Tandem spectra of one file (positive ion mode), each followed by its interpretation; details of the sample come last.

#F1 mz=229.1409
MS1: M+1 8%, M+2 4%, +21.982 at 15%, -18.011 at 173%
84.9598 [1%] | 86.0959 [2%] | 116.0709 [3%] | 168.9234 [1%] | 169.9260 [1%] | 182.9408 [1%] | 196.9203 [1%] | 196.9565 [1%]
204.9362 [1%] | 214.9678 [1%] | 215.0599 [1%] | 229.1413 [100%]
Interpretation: Reads as inorganic or metal-containing ion. A better scan would help confirm this. Retention 8.6 min. CE 32.

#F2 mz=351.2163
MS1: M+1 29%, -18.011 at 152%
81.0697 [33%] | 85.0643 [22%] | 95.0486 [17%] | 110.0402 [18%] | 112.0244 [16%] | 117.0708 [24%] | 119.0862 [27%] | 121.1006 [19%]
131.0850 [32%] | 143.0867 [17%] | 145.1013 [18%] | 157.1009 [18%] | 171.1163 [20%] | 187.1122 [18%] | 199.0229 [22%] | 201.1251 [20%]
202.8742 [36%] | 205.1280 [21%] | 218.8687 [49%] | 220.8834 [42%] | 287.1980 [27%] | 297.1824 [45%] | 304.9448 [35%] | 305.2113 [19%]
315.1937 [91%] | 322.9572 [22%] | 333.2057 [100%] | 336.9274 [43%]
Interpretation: Precursor loses H2O to 333.2057, CH2O2 to 305.2113. Small ions: 171.1163 C13H15+, 157.1009 C12H13+, 145.1013 C11H13+, 119.0862 C9H11+, 81.0697 C6H9+. Retention 8.6 min. CE 32.

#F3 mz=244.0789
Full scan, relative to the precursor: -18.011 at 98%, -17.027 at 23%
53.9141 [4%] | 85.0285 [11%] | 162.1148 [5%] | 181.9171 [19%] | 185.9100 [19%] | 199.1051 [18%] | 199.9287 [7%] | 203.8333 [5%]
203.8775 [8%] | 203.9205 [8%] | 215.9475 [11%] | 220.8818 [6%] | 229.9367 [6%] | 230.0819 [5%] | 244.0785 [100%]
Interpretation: Ion formula probably C8H15NNaO6+. A better scan would help confirm this. Retention 8.6 min. CE 32.

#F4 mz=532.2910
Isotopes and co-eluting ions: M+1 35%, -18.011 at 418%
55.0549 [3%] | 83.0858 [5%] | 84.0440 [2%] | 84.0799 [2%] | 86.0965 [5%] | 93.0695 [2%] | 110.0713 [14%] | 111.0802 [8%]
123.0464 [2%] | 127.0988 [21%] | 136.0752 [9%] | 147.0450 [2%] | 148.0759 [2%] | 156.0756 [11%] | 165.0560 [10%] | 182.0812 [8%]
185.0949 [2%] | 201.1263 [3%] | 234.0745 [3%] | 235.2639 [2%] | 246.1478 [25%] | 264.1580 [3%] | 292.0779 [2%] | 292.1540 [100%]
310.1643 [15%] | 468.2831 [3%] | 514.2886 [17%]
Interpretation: Ion formula probably C29H42NO8+. Another ion of the same compound would help confirm this. Retention 8.6 min. CE 32.

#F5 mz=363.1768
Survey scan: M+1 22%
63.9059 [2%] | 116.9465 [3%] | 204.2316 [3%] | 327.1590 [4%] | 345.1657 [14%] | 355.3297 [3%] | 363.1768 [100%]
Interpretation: Precursor loses H2O to 345.1657. The ion is C18H28NaO6+. A better scan would help confirm this. Retention 8.6 min. CE 32.

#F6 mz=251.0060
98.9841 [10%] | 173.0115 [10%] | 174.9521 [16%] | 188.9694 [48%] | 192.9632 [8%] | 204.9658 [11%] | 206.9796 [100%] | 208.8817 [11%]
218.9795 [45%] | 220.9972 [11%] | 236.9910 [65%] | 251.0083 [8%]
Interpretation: Reads as inorganic or metal-containing ion. The spectrum may be mixed. Retention 8.6 min. CE 32.

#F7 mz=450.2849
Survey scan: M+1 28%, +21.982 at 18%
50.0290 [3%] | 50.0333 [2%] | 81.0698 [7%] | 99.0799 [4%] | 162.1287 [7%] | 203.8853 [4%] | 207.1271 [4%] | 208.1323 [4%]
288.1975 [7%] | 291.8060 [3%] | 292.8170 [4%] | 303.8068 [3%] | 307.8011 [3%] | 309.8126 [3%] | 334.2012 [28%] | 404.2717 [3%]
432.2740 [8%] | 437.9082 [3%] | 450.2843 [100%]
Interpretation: Precursor loses H2O to 432.2740. The ion is C25H40NO6+. A better scan would help confirm this. Retention 8.6 min. CE 32.

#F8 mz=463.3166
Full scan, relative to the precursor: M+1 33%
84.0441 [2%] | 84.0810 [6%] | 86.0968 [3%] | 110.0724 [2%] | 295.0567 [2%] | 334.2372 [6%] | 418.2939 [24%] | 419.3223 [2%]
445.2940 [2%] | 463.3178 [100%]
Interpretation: Formula candidates: C26H43N2O5+ (78% of fragment height). Under C26H43N2O5+: assigned ions: 418.2939 C25H40NO4+, 334.2372 C20H32NO3+, 86.0968 C5H12N+, 84.0810 C5H10N+. Retention 8.6 min. CE 32.

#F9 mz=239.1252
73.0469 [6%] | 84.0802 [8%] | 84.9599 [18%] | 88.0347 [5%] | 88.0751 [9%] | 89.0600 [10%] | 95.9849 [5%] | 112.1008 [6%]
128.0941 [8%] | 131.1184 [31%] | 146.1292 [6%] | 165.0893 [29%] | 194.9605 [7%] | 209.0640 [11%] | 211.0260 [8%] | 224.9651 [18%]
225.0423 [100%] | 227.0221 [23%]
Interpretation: Reads as siloxane background ion. The spectrum may be mixed. Retention 8.6 min. CE 32.

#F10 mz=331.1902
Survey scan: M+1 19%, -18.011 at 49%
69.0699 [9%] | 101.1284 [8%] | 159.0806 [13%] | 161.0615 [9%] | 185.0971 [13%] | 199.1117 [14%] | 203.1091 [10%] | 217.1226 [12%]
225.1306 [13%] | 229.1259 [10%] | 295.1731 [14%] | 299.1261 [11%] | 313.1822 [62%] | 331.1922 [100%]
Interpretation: Main product ions: 217.1226 C14H17O2+, 199.1117 C14H15O+, 185.0971 C13H13O+, 159.0806 C11H11O+. Ion formula probably C20H27O4+. Retention 8.6 min. CE 32.

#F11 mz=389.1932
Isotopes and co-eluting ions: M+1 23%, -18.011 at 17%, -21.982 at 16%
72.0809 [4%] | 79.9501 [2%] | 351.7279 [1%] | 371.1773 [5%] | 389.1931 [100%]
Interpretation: Ion formula probably C20H30NaO6+. A better scan would help confirm this. Retention 8.6 min. CE 32.

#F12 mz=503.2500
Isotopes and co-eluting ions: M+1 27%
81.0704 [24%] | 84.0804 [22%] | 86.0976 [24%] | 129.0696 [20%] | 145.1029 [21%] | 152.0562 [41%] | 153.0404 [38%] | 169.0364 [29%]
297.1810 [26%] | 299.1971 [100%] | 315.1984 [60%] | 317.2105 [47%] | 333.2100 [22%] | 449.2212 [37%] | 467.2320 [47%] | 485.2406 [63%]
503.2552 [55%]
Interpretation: Precursor loses H2O to 485.2406. Small ions: 129.0696 C10H9+, 84.0804 C5H10N+, 81.0704 C6H9+. Often a marker: 84.0804 (lysine or pipecolate immonium); isomers are possible. Retention 8.6 min. CE 32.

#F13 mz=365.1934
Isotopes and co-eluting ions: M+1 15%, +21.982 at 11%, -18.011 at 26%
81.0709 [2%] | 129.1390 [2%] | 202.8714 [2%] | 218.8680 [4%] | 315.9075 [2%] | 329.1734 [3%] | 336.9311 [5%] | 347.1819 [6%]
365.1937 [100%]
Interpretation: Precursor loses H2O to 347.1819, 2 H2O to 329.1734. Main product ions: 347.1819 C18H28NaO5+, 81.0709 C6H9+. Likely formula C18H30O6 ([M+Na]+, ion C18H30NaO6+). Retention 8.7 min. CE 32.

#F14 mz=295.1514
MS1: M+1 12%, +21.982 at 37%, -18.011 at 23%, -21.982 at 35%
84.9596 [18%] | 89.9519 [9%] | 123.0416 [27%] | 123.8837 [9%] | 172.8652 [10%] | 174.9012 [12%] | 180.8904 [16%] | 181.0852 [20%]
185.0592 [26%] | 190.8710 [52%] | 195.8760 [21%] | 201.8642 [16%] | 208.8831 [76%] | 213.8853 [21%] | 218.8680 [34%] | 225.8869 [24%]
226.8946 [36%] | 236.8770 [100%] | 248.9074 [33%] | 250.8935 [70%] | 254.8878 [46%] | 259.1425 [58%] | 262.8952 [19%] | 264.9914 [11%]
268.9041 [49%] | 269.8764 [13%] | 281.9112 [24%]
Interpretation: Reads as inorganic or metal-containing ion. Retention 8.7 min. CE 32.

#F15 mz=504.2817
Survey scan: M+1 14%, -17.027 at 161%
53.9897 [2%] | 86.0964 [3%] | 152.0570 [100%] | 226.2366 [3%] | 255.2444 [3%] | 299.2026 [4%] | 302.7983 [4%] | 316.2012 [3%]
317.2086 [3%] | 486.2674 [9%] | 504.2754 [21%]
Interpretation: Likely formula C25H37N5O6 ([M+H]+, ion C25H38N5O6+). Likely class: Fatty Acyls. Retention 8.7 min. CE 32.
Chance of each structure for C25H37N5O6 [M+H]+: 14% O=C(CCCCCCC1C(=O)CC(O)C1C=CC(O)CCCCCO)Nc1nc2[nH]cnc2c(=O)[nH]1 (in silico); 86% other

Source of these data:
Organism or sample type: Homo sapiens
MS platform: Thermo Q Exactive HF-X Orbitrap
Birth outcome: Not-live birth
Material: seminal plasma
Clinical group: normal semen quality
This injection: chromatography: Reversed phase; Acquity UPLC HSS T3 C18 (100 x 2.1mm, 1.8um); seminal quality: NSQ
Dataset: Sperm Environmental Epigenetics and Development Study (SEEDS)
